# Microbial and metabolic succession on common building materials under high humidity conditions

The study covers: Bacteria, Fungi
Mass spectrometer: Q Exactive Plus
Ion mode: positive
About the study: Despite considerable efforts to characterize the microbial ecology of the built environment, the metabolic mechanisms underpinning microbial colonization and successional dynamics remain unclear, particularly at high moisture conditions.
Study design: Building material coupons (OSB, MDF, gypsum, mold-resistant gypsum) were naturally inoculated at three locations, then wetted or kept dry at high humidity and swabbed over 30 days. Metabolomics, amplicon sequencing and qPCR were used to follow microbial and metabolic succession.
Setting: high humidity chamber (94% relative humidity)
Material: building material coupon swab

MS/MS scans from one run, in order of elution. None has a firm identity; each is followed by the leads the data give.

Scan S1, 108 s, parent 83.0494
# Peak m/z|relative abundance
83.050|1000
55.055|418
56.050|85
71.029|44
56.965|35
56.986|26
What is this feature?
Losses from the precursor: CO to 55.055. Small ions: 55.055 C4H7+.

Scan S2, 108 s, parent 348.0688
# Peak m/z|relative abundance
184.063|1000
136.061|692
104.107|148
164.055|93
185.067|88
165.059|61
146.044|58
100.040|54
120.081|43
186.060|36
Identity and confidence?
Likely adenosine 5'-monophosphate, Nc1ncnc2c1ncn2C1OC(COP(=O)(O)O)C(O)C1O (C10H14N5O7P, [M+H]+). Class: Purine nucleotides. Confidence 0.83.
Peaks:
  100.040: C4H6NO2+
  120.081: C8H10N+
  136.061: C5H6N5+ protonated adenine
  146.044: C5H8NO4+
Candidates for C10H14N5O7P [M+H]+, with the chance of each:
  adenosine 5'-monophosphate, Nc1ncnc2c1ncn2C1OC(COP(=O)(O)O)C(O)C1O (0.83)
  2'-Adenylic acid, Nc1ncnc2c1ncn2C1OC(CO)C(O)C1OP(=O)(O)O (0.05)
  3'-AMP, Nc1ncnc2c1ncn2C1OC(CO)C(OP(=O)(O)O)C1O (0.05)
  something else (0.07)

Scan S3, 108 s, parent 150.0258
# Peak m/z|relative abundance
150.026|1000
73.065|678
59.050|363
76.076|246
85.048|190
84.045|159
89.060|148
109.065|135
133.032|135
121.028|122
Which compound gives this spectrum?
Best ion formula, uncertain: C8H5O3+. What was isolated is the M+1 isotope of that ion.
